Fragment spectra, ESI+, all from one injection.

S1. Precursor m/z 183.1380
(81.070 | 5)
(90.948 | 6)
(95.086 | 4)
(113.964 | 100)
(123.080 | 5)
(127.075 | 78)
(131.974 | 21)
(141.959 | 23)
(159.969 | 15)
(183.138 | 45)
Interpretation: Best ion formula, uncertain: C11H19O2+. This ion alone may not settle the call. Some main peaks are unassigned, so the spectrum may be mixed. Eluted at 8.9 min.

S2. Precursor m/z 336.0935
(109.065 | 23) [C7H9O+]
(111.026 | 36) [C6H7S+]
(119.016 | 38) [C4H7O2S+]
(139.021 | 28) [C7H7OS+]
(151.021 | 51) [C8H7OS+]
(181.032 | 31) [C9H9O2S+]
(183.048 | 26) [C9H11O2S+]
(194.993 | 26)
(213.058 | 74) [C10H13O3S+]
(287.041 | 100) [C12H15O4S2+ loss of CH7NO]
Interpretation: Best ion formula, uncertain: C13H22NO5S2+. (p = 0.53). Eluted at 8.9 min.

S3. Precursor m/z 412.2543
(103.039 | 13) [C4H7O3+]
(123.117 | 10) [C9H15+]
(155.143 | 25) [C10H19O+]
(185.154 | 27) [C11H21O2+]
(215.163 | 5)
(237.112 | 11)
(265.180 | 100) [C16H25O3+]
(293.175 | 5) [C17H25O4+]
(331.191 | 5)
(377.232 | 11)
Interpretation: Best ion formula, uncertain: C18H38NO9+. This spectrum alone may not be enough to confirm it. (p = 0.63). Eluted at 10.3 min.

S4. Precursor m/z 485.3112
(105.070 | 4)
(107.086 | 5) [C8H11+]
(181.050 | 11) [C9H9O4+]
(191.107 | 5) [C12H15O2+]
(209.117 | 39) [C12H17O3+]
(219.102 | 5) [C13H15O3+]
(237.112 | 100) [C13H17O4+]
(293.175 | 51) [C17H25O4+]
(355.176 | 9) [C18H27O7+]
(411.238 | 64) [C22H35O7+ loss of C4H10O]
Interpretation: Ion C26H45O8+, likely [M+H]+ of C26H44O8; structure open. Class: Carboxylic acids and derivatives. (p = 0.86). Eluted at 10.1 min.
Ranked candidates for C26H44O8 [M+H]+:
- tetrabutyl cyclohexane-1,2,4,5-tetracarboxylate, CCCCOC(=O)C1CC(C(=O)OCCCC)C(C(=O)OCCCC)CC1C(=O)OCCCC, p=0.20
- CC(C)COC(=O)C1CC(C(=O)OCC(C)C)C(C(=O)OCC(C)C)CC1C(=O)OCC(C)C, p=0.16
- tetrabutyl cyclohexane-1,1,2,2-tetracarboxylate, CCCCOC(=O)C1(C(=O)OCCCC)CCCCC1(C(=O)OCCCC)C(=O)OCCCC, p=0.04
- CC(C)COC(=O)C1(C(=O)OCC(C)C)CCCCC1(C(=O)OCC(C)C)C(=O)OCC(C)C, p=0.03
- not listed, p=0.57

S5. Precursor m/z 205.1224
(117.070 | 28) [C9H9+ loss of C4H8O2]
(131.085 | 23) [C10H11+ loss of C3H6O2]
(145.065 | 21) [C10H9O+ loss of C3H8O]
(145.101 | 51) [C11H13+ loss of C2H4O2]
(149.023 | 18)
(159.117 | 54) [C12H15+ loss of CH2O2]
(163.112 | 23) [C11H15O+ loss of C2H2O]
(187.111 | 22) [C13H15O+ loss of H2O]
(191.070 | 91)
(205.122 | 100) [C13H17O2+ precursor]
Interpretation: Composition C13H17O2+; not identified further. (p = 0.99). Eluted at 8.7 min.

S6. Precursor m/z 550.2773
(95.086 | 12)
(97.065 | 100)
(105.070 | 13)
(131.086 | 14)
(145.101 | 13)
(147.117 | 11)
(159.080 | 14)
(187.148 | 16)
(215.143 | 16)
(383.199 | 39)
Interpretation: Formula candidates: C25H45NO10P+ 0.67; C30H41NNaO7+ 0.14. Under C25H45NO10P+: peaks explained: 383.199 C20H32O5P+, 215.143 C15H19O+, 187.148 C14H19+, 159.080 C11H11O+, 147.117 C11H15+, 145.101 C11H13+, 131.086 C10H11+, 105.070 C8H9+, 97.065 C6H9O+, 95.086 C7H11+. Eluted at 10.6 min.

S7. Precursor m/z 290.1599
(87.044 | 8) [C4H7O2+]
(95.086 | 3)
(97.029 | 3)
(115.039 | 97) [C5H7O3+]
(125.023 | 100) [C6H5O3+]
(157.050 | 11) [C7H9O4+]
(185.045 | 78)
(217.071 | 24) [C9H13O6+ loss of C4H11N]
(241.144 | 3)
(272.074 | 12)
Interpretation: Best ion formula, uncertain: C13H24NO6+. (p = 0.59). Eluted at 8.6 min.

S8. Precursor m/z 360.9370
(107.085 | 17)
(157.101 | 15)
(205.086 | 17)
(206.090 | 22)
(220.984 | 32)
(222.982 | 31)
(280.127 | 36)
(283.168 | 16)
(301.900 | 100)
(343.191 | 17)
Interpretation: Small ions: 157.101 C12H13+, 107.085 C8H11+. Eluted at 8.1 min.

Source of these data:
Source given for the study: Ocean Environmental Samples
Instrument: Q Exactive
Run details: method: Q Exactive LC-MS
Study: 220420 PlumesBlooms EnvMetabOrbi
